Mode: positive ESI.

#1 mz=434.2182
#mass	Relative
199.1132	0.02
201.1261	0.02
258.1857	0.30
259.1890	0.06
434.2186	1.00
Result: Tentatively dextrorphan O-glucuronide, CN1CCC23CCCCC2C1Cc1ccc(OC2OC(C(=O)O)C(O)C(O)C2O)cc13 or a related isomer (C23H31NO7, [M+H]+). Likely class: Morphinans. Eluted at 2.2 min.
Structure candidates for C23H31NO7 [M+H]+, most likely first: dextrorphan O-glucuronide, CN1CCC23CCCCC2C1Cc1ccc(OC2OC(C(=O)O)C(O)C(O)C2O)cc13 (0.68); C[N+]1(C2OC(C(=O)[O-])C(O)C(O)C2O)CCC23CCCCC2C1Cc1ccc(O)cc13 (in silico) (0.03); other (0.29)
Fragment ions: 201.1261 C14H17O+; 258.1857 C17H24NO+ loss of C6H8O6; 434.2186 C23H32NO7+ precursor

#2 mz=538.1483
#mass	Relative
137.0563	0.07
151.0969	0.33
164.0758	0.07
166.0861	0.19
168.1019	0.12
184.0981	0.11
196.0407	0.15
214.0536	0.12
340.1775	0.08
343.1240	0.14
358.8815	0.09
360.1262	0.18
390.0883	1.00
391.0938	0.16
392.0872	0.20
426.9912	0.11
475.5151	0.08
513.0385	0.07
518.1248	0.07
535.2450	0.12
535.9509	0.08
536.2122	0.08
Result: Tentatively COc1ccc2nc(S(=O)Cc3ncc(COC4OC(C(=O)O)C(O)C(O)C4O)c(OC)c3C)[nH]c2c1 or a related isomer (C23H27N3O10S, [M+H]+). Eluted at 2.5 min.
Structure candidates for C23H27N3O10S [M+H]+, most likely first: COc1ccc2nc(S(=O)Cc3ncc(COC4OC(C(=O)O)C(O)C(O)C4O)c(OC)c3C)[nH]c2c1 (0.45); other (0.55)
Fragment ions: 137.0563 C3H9N2O4+; 151.0969 C6H15O4+; 166.0861 C9H12NO2+; 168.1019 C9H14NO2+; 214.0536 C9H12NO3S+; 360.1262 C19H22NO4S+ loss of C4H6N2O6; 392.0872 C20H14N3O6+ loss of C3H14O4S

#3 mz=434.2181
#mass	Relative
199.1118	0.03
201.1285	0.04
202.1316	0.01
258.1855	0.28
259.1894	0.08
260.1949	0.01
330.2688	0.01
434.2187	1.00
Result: Tentatively dextrorphan O-glucuronide, CN1CCC23CCCCC2C1Cc1ccc(OC2OC(C(=O)O)C(O)C(O)C2O)cc13 or a related isomer (C23H31NO7, [M+H]+). Likely class: Morphinans. Eluted at 2.2 min.
Structure candidates for C23H31NO7 [M+H]+, most likely first: dextrorphan O-glucuronide, CN1CCC23CCCCC2C1Cc1ccc(OC2OC(C(=O)O)C(O)C(O)C2O)cc13 (0.68); C[N+]1(C2OC(C(=O)[O-])C(O)C(O)C2O)CCC23CCCCC2C1Cc1ccc(O)cc13 (in silico) (0.03); other (0.29)
Fragment ions: 199.1118 C14H15O+; 258.1855 C17H24NO+ loss of C6H8O6; 434.2187 C23H32NO7+ precursor

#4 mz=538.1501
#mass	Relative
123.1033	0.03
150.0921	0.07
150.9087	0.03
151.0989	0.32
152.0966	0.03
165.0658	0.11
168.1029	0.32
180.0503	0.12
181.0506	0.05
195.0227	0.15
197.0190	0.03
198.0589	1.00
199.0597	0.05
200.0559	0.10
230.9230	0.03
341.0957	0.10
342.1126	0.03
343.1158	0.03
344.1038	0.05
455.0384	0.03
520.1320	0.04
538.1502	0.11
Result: Ion formula probably C23H28N3O10S+. Eluted at 2.2 min.
Fragment ions: 150.0921 C9H12NO+; 151.0989 C9H13NO+•; 165.0658 C8H9N2O2+; 180.0503 C5H10NO6+; 198.0589 C9H12NO2S+; 200.0559 C8H10NO5+; 344.1038 C20H14N3O3+ loss of C3H14O7S; 538.1502 C23H28N3O10S+ precursor

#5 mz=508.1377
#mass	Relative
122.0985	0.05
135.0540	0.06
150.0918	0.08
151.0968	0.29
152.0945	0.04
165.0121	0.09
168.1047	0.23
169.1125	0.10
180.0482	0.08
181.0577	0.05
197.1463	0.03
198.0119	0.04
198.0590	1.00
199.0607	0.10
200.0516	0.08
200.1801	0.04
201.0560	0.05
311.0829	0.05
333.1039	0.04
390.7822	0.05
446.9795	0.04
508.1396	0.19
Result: Ion formula probably C22H26N3O9S+. Eluted at 2.1 min.
Structure candidates for C22H25N3O9S [M+H]+, most likely first: COc1c(C)cnc(CS(=O)c2nc3ccc(OC4OC(C(=O)O)C(O)C(O)C4O)cc3[nH]2)c1C (in silico) (0.14); other (0.86)
Fragment ions: 150.0918 C9H12NO+; 151.0968 C6H15O4+; 165.0121 C7H5N2OS+; 180.0482 C9H10NOS+; 198.0590 C9H12NO2S+; 333.1039 C20H17N2OS+ loss of C2H9NO8; 508.1396 C22H26N3O9S+ precursor

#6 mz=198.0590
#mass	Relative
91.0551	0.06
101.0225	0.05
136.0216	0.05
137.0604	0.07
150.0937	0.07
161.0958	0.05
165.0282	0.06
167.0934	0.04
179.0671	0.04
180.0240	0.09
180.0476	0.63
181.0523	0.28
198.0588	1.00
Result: Likely formula C9H11NO2S ([M+H]+, ion C9H12NO2S+). A better scan would help confirm this. Eluted at 2.7 min.
Fragment ions: 91.0551 C7H7+ loss of C2H5NO2S; 136.0216 C7H6NS+ loss of C2H6O2; 137.0604 C8H9O2+ loss of CH3NS; 180.0240 C9H8O2S+•; 180.0476 C9H10NOS+ loss of H2O; 198.0588 C9H12NO2S+ precursor

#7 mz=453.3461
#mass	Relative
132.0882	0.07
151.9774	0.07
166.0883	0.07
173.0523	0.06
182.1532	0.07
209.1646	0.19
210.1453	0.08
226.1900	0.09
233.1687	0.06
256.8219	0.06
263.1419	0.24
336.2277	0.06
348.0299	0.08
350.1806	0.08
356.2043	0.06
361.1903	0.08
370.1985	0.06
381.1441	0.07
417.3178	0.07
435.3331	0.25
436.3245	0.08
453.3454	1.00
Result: Ion formula probably C24H45N4O4+. A better scan would help confirm this. Eluted at 2.7 min.

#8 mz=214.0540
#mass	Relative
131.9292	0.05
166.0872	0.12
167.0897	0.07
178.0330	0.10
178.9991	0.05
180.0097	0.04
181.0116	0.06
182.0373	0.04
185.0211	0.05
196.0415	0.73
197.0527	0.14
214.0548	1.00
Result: Neutral losses: 2 H2O to 178.0330. Ranked ion formulas (unconfirmed): C9H12NO3S+ (score 0.52, explains 34%). The first would be C9H11NO3S as [M+H]+. Under C9H12NO3S+: peaks explained: 196.0415 C9H10NO2S+, 178.0330 C9H8NOS+. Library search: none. Eluted at 2.6 min.

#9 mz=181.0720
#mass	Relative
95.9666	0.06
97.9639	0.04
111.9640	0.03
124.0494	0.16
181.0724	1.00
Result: Ion formula probably C7H9N4O2+. Eluted at 1.7 min.

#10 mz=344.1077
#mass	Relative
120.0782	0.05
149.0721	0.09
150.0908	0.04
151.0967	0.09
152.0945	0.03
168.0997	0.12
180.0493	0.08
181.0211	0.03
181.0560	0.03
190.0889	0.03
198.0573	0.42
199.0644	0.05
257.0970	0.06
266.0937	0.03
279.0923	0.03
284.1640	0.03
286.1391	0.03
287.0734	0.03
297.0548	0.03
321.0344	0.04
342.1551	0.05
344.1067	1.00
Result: Ion formula probably C17H18N3O3S+. Eluted at 2.8 min.
Structure candidates for C17H17N3O3S [M+H]+, most likely first: COc1c(C)cnc(CS(=O)c2nnc(-c3ccccc3)o2)c1C (0.08); COc1c(C)cnc(CS(=O)c2nc3ccc(C=O)cc3[nH]2)c1C (0.03); other (0.89)
Fragment ions: 150.0908 C9H12NO+ loss of C8H6N2O2S; 198.0573 C9H12NO2S+ loss of C8H6N2O; 257.0970 C14H15N3S+•; 287.0734 C16H15O3S+ loss of CH3N3; 344.1067 C17H18N3O3S+ precursor

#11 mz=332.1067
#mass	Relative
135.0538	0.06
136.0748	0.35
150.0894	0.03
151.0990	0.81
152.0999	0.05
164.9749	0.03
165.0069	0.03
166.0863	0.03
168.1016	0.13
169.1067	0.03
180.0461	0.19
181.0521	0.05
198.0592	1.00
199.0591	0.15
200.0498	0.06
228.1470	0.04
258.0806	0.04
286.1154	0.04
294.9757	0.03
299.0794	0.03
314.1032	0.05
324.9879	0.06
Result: Likely COc1c(C)cnc(CS(=O)c2nc3ccc(O)cc3[nH]2)c1C (C16H17N3O3S, [M+H]+). Likely class: Benzimidazoles. Eluted at 2.4 min.
Structure candidates for C16H17N3O3S [M+H]+, most likely first: COc1c(C)cnc(CS(=O)c2nc3ccc(O)cc3[nH]2)c1C (0.73); COc1c(C)cnc(CS(=O)c2nc3c([nH]2)C=CCC3=O)c1C (0.03); other (0.24)
Fragment ions: 136.0748 C8H10NO+ loss of C8H8N2O2S; 151.0990 C9H13NO+•; 168.1016 C9H14NO2+ loss of C7H4N2OS; 198.0592 C9H12NO2S+ loss of C7H6N2O

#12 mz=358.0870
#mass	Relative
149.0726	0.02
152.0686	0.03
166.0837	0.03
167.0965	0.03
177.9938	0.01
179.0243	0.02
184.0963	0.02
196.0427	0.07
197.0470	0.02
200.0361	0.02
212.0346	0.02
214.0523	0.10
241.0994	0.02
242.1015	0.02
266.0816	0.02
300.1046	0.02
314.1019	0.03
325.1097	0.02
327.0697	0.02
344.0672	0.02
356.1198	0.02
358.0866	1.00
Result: Ion formula probably C17H16N3O4S+. Eluted at 2.6 min.

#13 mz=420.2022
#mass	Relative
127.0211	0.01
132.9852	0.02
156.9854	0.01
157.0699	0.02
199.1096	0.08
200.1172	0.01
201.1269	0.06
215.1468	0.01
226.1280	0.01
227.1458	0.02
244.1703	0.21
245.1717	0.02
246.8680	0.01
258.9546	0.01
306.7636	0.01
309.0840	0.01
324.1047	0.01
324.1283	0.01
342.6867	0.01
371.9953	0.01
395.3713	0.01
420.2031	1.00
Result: Likely formula C22H29NO7 ([M+H]+, ion C22H30NO7+). A better scan would help confirm this. Eluted at 2.2 min.
Structure candidates for C22H29NO7 [M+H]+, most likely first: O=C(O)C1OC(Oc2ccc3c(c2)C24CCCCC2C(C3)NCC4)C(O)C(O)C1O (0.35); O=C(O)C1OC(Oc2ccc3c(c2)C24CCNC(CC2)CC4CC3)C(O)C(O)C1O (0.09); other (0.56)
Fragment ions: 201.1269 C14H17O+; 226.1280 C8H20NO6+ loss of C14H10O; 244.1703 C16H22NO+ loss of C6H8O6; 420.2031 C22H30NO7+ precursor

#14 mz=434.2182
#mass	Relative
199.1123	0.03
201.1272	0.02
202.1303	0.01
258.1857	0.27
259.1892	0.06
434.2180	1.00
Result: Tentatively dextrorphan O-glucuronide, CN1CCC23CCCCC2C1Cc1ccc(OC2OC(C(=O)O)C(O)C(O)C2O)cc13 or a related isomer (C23H31NO7, [M+H]+). Eluted at 2.2 min.
Structure candidates for C23H31NO7 [M+H]+, most likely first: dextrorphan O-glucuronide, CN1CCC23CCCCC2C1Cc1ccc(OC2OC(C(=O)O)C(O)C(O)C2O)cc13 (0.68); C[N+]1(C2OC(C(=O)[O-])C(O)C(O)C2O)CCC23CCCCC2C1Cc1ccc(O)cc13 (in silico) (0.03); other (0.29)
Fragment ions: 199.1123 C14H15O+; 201.1272 C14H17O+; 258.1857 C17H24NO+ loss of C6H8O6; 434.2180 C23H32NO7+ precursor

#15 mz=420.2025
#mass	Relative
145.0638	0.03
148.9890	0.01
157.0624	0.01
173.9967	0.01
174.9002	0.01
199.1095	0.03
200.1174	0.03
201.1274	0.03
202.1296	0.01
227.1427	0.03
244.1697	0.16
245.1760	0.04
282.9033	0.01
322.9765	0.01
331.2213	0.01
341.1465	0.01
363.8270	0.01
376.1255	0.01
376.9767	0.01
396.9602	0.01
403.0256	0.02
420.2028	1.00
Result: Likely formula C22H29NO7 ([M+H]+, ion C22H30NO7+). Eluted at 2.1 min.
Structure candidates for C22H29NO7 [M+H]+, most likely first: O=C(O)C1OC(Oc2ccc3c(c2)C24CCCCC2C(C3)NCC4)C(O)C(O)C1O (0.49); O=C(O)C1OC(Oc2ccc3c(c2)C24CCNC(CC2)CC4CC3)C(O)C(O)C1O (0.12); other (0.39)
Fragment ions: 145.0638 C10H9O+; 201.1274 C14H17O+; 227.1427 C16H19O+ loss of C6H11NO6; 244.1697 C16H22NO+ loss of C6H8O6; 420.2028 C22H30NO7+ precursor

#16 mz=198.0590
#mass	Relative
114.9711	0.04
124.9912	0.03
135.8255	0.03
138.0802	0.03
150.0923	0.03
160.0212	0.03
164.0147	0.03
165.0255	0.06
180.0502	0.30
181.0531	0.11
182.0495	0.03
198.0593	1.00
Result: Ion formula probably C9H12NO2S+. A better scan would help confirm this. Eluted at 2.8 min.

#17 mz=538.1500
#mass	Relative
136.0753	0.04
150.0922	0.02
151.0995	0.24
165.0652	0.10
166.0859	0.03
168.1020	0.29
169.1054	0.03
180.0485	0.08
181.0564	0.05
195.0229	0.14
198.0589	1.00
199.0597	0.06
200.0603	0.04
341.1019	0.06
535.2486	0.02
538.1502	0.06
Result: Ion formula probably C23H28N3O10S+. Eluted at 2.2 min.
Fragment ions: 151.0995 C9H13NO+•; 165.0652 C8H9N2O2+; 168.1020 C9H14NO2+; 180.0485 C9H10NOS+; 198.0589 C9H12NO2S+; 538.1502 C23H28N3O10S+ precursor

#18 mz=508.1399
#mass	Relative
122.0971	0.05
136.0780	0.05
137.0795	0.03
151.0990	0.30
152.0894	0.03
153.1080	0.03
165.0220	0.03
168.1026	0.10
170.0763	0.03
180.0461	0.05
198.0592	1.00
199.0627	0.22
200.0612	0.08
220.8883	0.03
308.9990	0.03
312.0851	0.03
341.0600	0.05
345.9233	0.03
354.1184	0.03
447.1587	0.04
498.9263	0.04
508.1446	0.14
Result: Ion formula probably C22H26N3O9S+. Eluted at 2.1 min.
Structure candidates for C22H25N3O9S [M+H]+, most likely first: COc1c(C)cnc(CS(=O)c2nc3ccc(OC4OC(C(=O)O)C(O)C(O)C4O)cc3[nH]2)c1C (in silico) (0.14); other (0.86)
Fragment ions: 122.0971 C8H12N+; 136.0780 C5H14NOS+; 151.0990 C9H13NO+•; 168.1026 C9H14NO2+; 198.0592 C9H12NO2S+

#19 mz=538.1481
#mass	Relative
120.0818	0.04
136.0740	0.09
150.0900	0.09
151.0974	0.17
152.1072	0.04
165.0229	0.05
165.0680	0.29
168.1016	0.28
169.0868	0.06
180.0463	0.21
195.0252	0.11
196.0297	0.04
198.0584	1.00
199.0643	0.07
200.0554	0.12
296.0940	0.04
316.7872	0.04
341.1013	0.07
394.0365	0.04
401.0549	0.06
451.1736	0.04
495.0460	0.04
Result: Ion formula probably C23H28N3O10S+. Eluted at 2.2 min.
Fragment ions: 168.1016 C9H14NO2+; 169.0868 C9H13O3+; 198.0584 C9H12NO2S+; 200.0554 C8H10NO5+; 401.0549 C16H17O10S+ loss of C7H11N3

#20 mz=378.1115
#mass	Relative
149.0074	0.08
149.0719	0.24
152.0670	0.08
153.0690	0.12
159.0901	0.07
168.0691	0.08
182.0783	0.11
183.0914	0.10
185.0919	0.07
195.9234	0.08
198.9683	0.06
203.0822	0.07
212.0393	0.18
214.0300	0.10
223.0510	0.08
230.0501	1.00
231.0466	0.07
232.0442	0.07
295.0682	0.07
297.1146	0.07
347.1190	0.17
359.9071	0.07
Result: Likely formula C17H19N3O5S ([M+H]+, ion C17H20N3O5S+). Eluted at 2.5 min.
Structure candidates for C17H19N3O5S [M+H]+, most likely first: COc1ccc2nc(S(=O)Cc3ncc(CO)c(OC)c3CO)[nH]c2c1 (in silico) (0.09); COc1ccc2nc(S(=O)(=O)Cc3ncc(CO)c(OC)c3C)[nH]c2c1 (0.06); COc1ccc2nc(S(=O)Cc3c(C)c(OC)c(CO)c[n+]3[O-])[nH]c2c1 (in silico) (0.05); COc1ccc2nc(S(=O)Cc3c(CO)c(OC)c(C)c[n+]3[O-])[nH]c2c1 (in silico) (0.04); other (0.76)
Fragment ions: 152.0670 C3H10N3O4+; 168.0691 C5H14NO3S+; 183.0914 C12H11N2+ loss of C5H9NO5S; 185.0919 C8H13N2O3+ loss of C9H7NO2S; 203.0822 C11H11N2O2+ loss of C6H9NO3S; 212.0393 C12H8N2S+•; 230.0501 C12H10N2OS+•; 231.0466 C13H11O2S+ loss of C4H9N3O3

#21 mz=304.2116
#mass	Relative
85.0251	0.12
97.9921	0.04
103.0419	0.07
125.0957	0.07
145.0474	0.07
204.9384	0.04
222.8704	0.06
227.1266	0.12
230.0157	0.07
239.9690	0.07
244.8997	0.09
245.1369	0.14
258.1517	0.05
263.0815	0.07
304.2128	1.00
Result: Ion formula probably C15H30NO5+. A better scan would help confirm this. Eluted at 2.7 min.

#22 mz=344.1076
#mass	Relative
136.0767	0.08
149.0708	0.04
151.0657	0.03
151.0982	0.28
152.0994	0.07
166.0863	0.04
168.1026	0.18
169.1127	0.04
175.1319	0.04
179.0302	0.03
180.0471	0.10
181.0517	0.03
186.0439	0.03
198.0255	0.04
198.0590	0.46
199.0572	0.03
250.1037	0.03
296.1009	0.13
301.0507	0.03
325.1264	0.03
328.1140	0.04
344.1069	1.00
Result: Likely formula C17H17N3O3S ([M+H]+, ion C17H18N3O3S+). Eluted at 2.8 min.
Fragment ions: 149.0708 C8H9N2O+ loss of C9H9NO2S; 151.0982 C9H13NO+•; 166.0863 C9H12NO2+ loss of C8H6N2OS; 168.1026 C9H14NO2+ loss of C8H4N2OS; 180.0471 C9H10NOS+ loss of C8H8N2O2; 198.0590 C9H12NO2S+ loss of C8H6N2O; 199.0572 C13H11S+ loss of C4H7N3O3; 344.1069 C17H18N3O3S+ precursor

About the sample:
Source: Homo sapiens
Acquired on: maXis
Dataset: DrugMetabolism
Keywords: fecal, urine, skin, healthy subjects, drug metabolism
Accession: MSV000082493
